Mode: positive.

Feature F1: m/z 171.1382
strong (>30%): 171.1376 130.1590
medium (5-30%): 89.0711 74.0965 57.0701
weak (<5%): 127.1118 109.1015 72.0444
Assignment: Tentative composition C10H19O2+. RT 6.4 min.

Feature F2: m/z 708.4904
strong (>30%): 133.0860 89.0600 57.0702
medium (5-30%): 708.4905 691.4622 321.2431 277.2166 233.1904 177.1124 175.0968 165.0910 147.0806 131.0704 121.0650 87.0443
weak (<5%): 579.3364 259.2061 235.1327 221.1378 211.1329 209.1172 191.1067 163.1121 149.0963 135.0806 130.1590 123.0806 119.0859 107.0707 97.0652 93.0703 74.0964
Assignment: Tentatively Octoxynol-11, CC(C)(C)CC(C)(C)c1ccc(OCCOCCOCCOCCOCCOCCOCCOCCOCCOCCOCCO)cc1 (C36H66O12, [M+NH4]+). Likely class: Benzene and substituted derivatives. RT 6.4 min.
Peak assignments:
- 708.4905 C36H70NO12+ (precursor)
- 691.4622 C36H67O12+
- 321.2431 C20H33O3+
- 277.2166 C18H29O2+
- 233.1904 C16H25O+
- 177.1124 C8H17O4+
- 175.0968 C8H15O4+
- 165.0910 C10H13O2+
- 149.0963 C10H13O+
- 147.0806 C10H11O+
- 133.0860 C6H13O3+
- 131.0704 C6H11O3+
- 121.0650 C8H9O+
- 89.0600 C4H9O2+
- 87.0443 C4H7O2+
- 57.0702 C4H9+
Possible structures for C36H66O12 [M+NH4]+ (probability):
- Octoxynol-11, CC(C)(C)CC(C)(C)c1ccc(OCCOCCOCCOCCOCCOCCOCCOCCOCCOCCOCCO)cc1 (65%)
- CCCCCCCCc1ccc(OCCOCCOCCOCCOCCOCCOCCOCCOCCOCCOCCO)cc1 (3%)
- not listed (32%)

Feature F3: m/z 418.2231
strong (>30%): 121.0650 105.0702 74.0965
medium (5-30%): 387.1807 157.0859 147.0655 129.0546 123.0807 113.0600 111.0443 101.0601 99.0808 99.0444 97.0652 69.0335
weak (<5%): 267.1230 171.1021 141.0910 137.0961 130.1590 125.0963 121.1014 119.0496 115.0752 111.0808 109.1014 109.0652 107.0857 95.0858 93.0701 85.0287 83.0856 83.0493 71.0491 57.0337 55.0545
Assignment: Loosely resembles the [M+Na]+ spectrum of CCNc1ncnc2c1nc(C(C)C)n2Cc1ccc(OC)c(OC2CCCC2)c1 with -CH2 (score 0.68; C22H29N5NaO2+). Candidate ion formulas, none certain: C23H32NO6+ (score 0.85, explains 100%). Under C23H32NO6+: main product ions: 387.1807 C22H27O6+, 267.1230 C14H19O5+, 157.0859 C8H13O3+, 147.0655 C6H11O4+, 130.1590 C8H20N+, 129.0546 C6H9O3+, 123.0807 C8H11O+, 121.0650 C8H9O+, 113.0600 C6H9O2+, 111.0808 C7H11O+, 111.0443 C6H7O2+, 105.0702 C8H9+, 101.0601 C5H9O2+, 99.0808 C6H11O+, 99.0444 C5H7O2+, 97.0652 C6H9O+, 93.0701 C7H9+, 74.0965 C4H12N+, 69.0335 C4H5O+, 57.0337 C3H5O+. RT 6.4 min.

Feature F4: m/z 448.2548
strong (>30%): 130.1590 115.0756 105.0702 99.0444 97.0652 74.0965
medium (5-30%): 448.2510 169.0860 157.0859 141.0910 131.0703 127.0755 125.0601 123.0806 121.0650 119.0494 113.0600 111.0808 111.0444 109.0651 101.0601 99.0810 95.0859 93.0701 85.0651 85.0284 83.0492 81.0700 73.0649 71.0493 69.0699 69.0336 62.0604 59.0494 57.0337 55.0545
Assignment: Candidate ion formulas, none certain: C21H38NO9+ (score 0.84, explains 100%). Under C21H38NO9+: assigned ions: 169.0860 C9H13O3+, 157.0859 C8H13O3+, 141.0910 C8H13O2+, 131.0703 C6H11O3+, 127.0755 C7H11O2+, 125.0601 C7H9O2+, 123.0806 C8H11O+, 121.0650 C8H9O+, 119.0494 C8H7O+, 115.0756 C6H11O2+, 113.0600 C6H9O2+, 111.0808 C7H11O+, 111.0444 C6H7O2+, 109.0651 C7H9O+, 105.0702 C8H9+, 101.0601 C5H9O2+, 99.0810 C6H11O+, 99.0444 C5H7O2+, 97.0652 C6H9O+, 95.0859 C7H11+, 93.0701 C7H9+, 85.0651 C5H9O+, 85.0284 C4H5O2+, 83.0492 C5H7O+, 81.0700 C6H9+, 73.0649 C4H9O+, 71.0493 C4H7O+, 69.0699 C5H9+, 69.0336 C4H5O+, 59.0494 C3H7O+, 57.0337 C3H5O+, 55.0545 C4H7+. RT 6.4 min.

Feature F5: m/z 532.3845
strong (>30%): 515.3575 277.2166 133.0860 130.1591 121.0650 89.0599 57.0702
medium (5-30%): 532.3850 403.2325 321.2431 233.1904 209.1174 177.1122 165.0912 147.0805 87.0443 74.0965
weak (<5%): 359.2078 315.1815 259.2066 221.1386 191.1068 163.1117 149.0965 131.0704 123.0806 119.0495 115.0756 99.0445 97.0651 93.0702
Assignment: Tentative composition C28H54NO8+. RT 6.3 min.
Peak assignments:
- 532.3850 C28H54NO8+ (precursor)
- 515.3575 C28H51O8+
- 403.2325 C20H35O8+
- 315.1815 C16H27O6+
- 277.2166 C18H29O2+
- 233.1904 C16H25O+
- 209.1174 C12H17O3+
- 165.0912 C10H13O2+
- 147.0805 C10H11O+
- 121.0650 C8H9O+
- 97.0651 C6H9O+
- 87.0443 C4H7O2+
- 57.0702 C4H9+

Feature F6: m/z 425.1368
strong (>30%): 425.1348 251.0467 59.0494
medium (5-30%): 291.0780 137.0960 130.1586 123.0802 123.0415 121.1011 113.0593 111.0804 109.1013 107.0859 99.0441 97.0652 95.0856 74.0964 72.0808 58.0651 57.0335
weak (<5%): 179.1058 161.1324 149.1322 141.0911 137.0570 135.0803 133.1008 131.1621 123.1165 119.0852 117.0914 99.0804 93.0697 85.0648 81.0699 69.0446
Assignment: Tentative composition C22H26KO6+. Another ion of the same compound would help confirm this. RT 6.5 min.
Peak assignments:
- 425.1348 C22H26KO6+ (precursor)
- 291.0780 C17H16KO2+
- 251.0467 C14H12KO2+
- 161.1324 C12H17+
- 149.1322 C11H17+
- 141.0911 C8H13O2+
- 137.0960 C9H13O+
- 135.0803 C9H11O+
- 133.1008 C10H13+
- 123.1165 C9H15+
- 123.0802 C8H11O+
- 121.1011 C9H13+
- 119.0852 C9H11+
- 117.0914 C6H13O2+
- 113.0593 C6H9O2+
- 111.0804 C7H11O+
- 109.1013 C8H13+
- 107.0859 C8H11+
- 99.0804 C6H11O+
- 99.0441 C5H7O2+
- 97.0652 C6H9O+
- 95.0856 C7H11+
- 93.0697 C7H9+
- 85.0648 C5H9O+
- 81.0699 C6H9+
- 59.0494 C3H7O+
- 57.0335 C3H5O+

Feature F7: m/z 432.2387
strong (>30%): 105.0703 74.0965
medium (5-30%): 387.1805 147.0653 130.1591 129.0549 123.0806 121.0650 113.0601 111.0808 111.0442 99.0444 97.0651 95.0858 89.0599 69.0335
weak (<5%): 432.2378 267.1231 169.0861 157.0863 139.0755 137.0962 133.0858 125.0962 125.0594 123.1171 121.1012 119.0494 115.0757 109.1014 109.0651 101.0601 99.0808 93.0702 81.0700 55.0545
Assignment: Tentative composition C24H34NO6+. This scan alone may not settle the call. RT 6.4 min.
Peak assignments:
- 432.2378 C24H34NO6+ (precursor)
- 387.1805 C22H27O6+
- 267.1231 C14H19O5+
- 147.0653 C6H11O4+
- 130.1591 C8H20N+
- 129.0549 C6H9O3+
- 123.0806 C8H11O+
- 121.0650 C8H9O+
- 113.0601 C6H9O2+
- 111.0808 C7H11O+
- 111.0442 C6H7O2+
- 109.1014 C8H13+
- 105.0703 C8H9+
- 101.0601 C5H9O2+
- 99.0444 C5H7O2+
- 97.0651 C6H9O+
- 95.0858 C7H11+
- 93.0702 C7H9+
- 74.0965 C4H12N+
- 69.0335 C4H5O+

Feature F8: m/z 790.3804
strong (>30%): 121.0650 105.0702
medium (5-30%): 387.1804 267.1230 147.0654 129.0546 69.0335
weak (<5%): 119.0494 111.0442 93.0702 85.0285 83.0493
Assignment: Likely formula C22H26O6 ([2M+NH4]+, ion C44H56NO12+). Another ion of the same compound would help confirm this. RT 6.3 min.
Peak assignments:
- 387.1804 C22H27O6+
- 267.1230 C14H19O5+
- 147.0654 C6H11O4+
- 129.0546 C6H9O3+
- 121.0650 C8H9O+
- 105.0702 C8H9+
- 69.0335 C4H5O+

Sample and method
Study organism: Cyanobacteria
Mass spectrometer: Q Exactive
Preparation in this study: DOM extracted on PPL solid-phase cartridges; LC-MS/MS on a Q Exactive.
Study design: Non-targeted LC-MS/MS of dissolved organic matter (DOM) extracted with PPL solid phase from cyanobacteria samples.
Material: dissolved organic matter PPL extract
Extract: PPL solid phase extraction
Data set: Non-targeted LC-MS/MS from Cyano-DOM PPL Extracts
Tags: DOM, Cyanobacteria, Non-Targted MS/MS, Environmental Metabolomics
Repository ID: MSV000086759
